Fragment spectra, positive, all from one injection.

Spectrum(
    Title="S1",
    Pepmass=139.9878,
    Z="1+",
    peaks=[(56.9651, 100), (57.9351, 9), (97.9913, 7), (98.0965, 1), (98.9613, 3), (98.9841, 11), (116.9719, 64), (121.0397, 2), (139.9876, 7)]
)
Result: Reads as inorganic or metal-containing ion. Elutes at 435 s.

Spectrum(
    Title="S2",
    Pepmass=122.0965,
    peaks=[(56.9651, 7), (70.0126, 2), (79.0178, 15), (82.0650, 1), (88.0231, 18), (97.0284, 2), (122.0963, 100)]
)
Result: Best ion formula, uncertain: C8H12N+. The call may need more than this one scan. Elutes at 443 s.

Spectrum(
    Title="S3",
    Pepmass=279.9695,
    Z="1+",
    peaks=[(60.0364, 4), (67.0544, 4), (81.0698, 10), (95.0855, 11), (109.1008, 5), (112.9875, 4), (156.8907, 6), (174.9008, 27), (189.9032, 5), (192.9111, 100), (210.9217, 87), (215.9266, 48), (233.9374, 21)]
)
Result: Reads as inorganic or metal-containing ion. Elutes at 439 s.

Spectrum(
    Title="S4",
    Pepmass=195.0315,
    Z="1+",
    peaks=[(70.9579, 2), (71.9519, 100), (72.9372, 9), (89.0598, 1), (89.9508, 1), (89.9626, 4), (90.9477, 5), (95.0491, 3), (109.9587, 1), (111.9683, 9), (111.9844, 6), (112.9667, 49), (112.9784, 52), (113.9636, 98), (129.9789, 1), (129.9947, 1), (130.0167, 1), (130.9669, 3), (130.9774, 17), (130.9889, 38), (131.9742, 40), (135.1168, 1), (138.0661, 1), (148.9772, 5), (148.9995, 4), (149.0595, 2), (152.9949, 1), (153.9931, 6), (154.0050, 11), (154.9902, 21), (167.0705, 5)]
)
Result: Reads as inorganic or metal-containing ion. Elutes at 436 s.

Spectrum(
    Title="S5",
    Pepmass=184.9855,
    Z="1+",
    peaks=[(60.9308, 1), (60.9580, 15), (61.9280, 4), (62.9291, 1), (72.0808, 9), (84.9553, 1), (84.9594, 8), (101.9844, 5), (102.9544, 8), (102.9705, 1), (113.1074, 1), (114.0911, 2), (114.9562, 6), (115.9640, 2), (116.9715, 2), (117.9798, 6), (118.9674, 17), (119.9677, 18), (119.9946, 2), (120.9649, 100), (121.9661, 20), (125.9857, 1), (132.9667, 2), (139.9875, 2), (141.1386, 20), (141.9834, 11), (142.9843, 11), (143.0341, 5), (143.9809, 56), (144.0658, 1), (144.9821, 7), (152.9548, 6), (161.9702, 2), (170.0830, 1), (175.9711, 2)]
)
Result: Reads as inorganic or metal-containing ion. Elutes at 446 s.

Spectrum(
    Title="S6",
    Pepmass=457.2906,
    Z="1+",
    peaks=[(115.0754, 14, "C6H11O2+"), (211.1444, 2), (239.1388, 18, "C12H19N2O3+"), (242.1385, 37, "C12H20NO4+"), (255.1707, 3), (257.1500, 2), (271.1652, 4), (325.2123, 3), (355.2224, 25, "C18H31N2O5+"), (356.2249, 2), (397.2710, 1), (425.2639, 100, "C22H37N2O6+ (loss of CH4O)"), (426.2676, 11), (457.2881, 7, "precursor")]
)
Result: Best ion formula, uncertain: C23H41N2O7+. Elutes at 440 s.

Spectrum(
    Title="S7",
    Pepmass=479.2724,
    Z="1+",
    peaks=[(64.8896, 4), (72.0243, 4), (312.7249, 6), (343.2189, 5), (347.1948, 50, "C17H28N2NaO4+"), (437.2658, 17, "C23H37N2O6+ (loss of H3NaO)"), (438.2674, 7), (467.3701, 6), (479.2715, 100, "precursor")]
)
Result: Ion C23H40N2NaO7+, likely [M+Na]+ of C23H40N2O7; structure open. This scan alone may not settle the call. Elutes at 447 s.

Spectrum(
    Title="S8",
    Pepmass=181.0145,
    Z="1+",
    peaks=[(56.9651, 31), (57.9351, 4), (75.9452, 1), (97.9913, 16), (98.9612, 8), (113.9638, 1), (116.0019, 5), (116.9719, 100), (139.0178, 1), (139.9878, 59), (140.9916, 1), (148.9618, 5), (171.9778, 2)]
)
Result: Reads as inorganic or metal-containing ion. Elutes at 449 s.

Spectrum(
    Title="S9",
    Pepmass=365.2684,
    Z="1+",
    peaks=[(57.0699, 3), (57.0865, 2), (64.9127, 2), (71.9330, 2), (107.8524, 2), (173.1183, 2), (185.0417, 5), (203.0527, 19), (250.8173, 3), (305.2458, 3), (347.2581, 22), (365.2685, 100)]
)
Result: Composition C22H37O4+; not identified further. This scan alone may not settle the call. Elutes at 436 s.

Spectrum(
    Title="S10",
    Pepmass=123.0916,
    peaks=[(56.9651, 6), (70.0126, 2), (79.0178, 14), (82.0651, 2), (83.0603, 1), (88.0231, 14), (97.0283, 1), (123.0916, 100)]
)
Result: Best ion formula, uncertain: C7H11N2+. The call may need more than this one scan. Elutes at 444 s.

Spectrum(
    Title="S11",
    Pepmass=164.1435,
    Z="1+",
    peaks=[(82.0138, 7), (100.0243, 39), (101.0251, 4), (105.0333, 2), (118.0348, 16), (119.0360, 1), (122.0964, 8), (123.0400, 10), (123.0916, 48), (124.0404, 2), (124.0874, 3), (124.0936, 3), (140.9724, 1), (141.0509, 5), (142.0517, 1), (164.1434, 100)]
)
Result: Best ion formula, uncertain: C11H18N+. The call may need more than this one scan. Some main peaks are unassigned, so the spectrum may be mixed. Elutes at 446 s.

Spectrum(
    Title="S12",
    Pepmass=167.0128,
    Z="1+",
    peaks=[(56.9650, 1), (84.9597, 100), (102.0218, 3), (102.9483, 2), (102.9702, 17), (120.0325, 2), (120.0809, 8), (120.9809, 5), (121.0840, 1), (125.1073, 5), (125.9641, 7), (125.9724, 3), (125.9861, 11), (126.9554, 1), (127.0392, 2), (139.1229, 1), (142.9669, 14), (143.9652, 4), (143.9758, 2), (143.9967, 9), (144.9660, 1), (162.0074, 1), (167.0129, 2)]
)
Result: Reads as inorganic or metal-containing ion. Elutes at 442 s.

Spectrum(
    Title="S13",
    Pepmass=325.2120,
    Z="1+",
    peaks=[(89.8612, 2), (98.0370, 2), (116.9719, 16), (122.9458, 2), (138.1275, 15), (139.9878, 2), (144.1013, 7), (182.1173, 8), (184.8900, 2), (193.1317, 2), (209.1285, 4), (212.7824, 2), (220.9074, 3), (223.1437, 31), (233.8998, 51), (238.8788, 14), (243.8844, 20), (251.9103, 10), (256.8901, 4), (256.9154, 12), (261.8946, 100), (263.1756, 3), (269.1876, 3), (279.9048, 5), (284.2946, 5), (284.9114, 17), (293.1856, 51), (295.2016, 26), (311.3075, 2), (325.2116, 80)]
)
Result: Precursor loses CH2O to 295.2016, CH4O to 293.1856. Low-mass fragments fit 138.1275 C9H16N+. No formula scored well. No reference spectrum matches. Elutes at 447 s.

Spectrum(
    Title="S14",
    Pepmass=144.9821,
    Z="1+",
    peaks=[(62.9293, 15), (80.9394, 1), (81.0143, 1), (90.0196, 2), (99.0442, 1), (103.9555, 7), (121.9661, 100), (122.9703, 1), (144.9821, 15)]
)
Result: Reads as inorganic or metal-containing ion. Elutes at 446 s.

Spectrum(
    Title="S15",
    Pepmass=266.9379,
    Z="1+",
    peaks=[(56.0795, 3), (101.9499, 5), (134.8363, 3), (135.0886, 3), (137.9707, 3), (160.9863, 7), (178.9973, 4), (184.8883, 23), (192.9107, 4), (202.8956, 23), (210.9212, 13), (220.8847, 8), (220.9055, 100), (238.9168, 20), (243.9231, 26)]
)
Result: Reads as inorganic or metal-containing ion. Elutes at 446 s.

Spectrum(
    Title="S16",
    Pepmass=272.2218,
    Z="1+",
    peaks=[(57.0703, 10, "C4H9+"), (62.0603, 36, "C2H8NO+"), (67.0543, 2), (71.0856, 5, "C5H11+"), (81.0698, 1), (85.1013, 4, "C6H13+"), (90.0550, 100, "C3H8NO2+"), (95.0854, 3), (107.0856, 1), (109.1013, 2), (207.9731, 2), (230.2466, 2), (240.8992, 1), (255.2325, 2)]
)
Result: Ion C15H30NO3+, likely [M+H]+ of C15H29NO3; structure open. Likely class: Carboxylic acids and derivatives. Elutes at 438 s.
Possible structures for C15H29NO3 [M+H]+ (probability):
- 0.18 2-(dodecanoylamino)propanoic acid, CCCCCCCCCCCC(=O)NC(C)C(=O)O
- 0.12 N-Dodecanoyl-N-methylglycine, CCCCCCCCCCCC(=O)N(C)CC(=O)O
- 0.70 other

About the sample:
Source given for the study: Mammalia
Instrument: Q Exactive
Material: in vitro digested food
Extract: 50% methanol
Method: LC-MS/MS, Q Exactive, DDA
Dataset: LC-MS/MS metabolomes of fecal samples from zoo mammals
Keywords: Feces
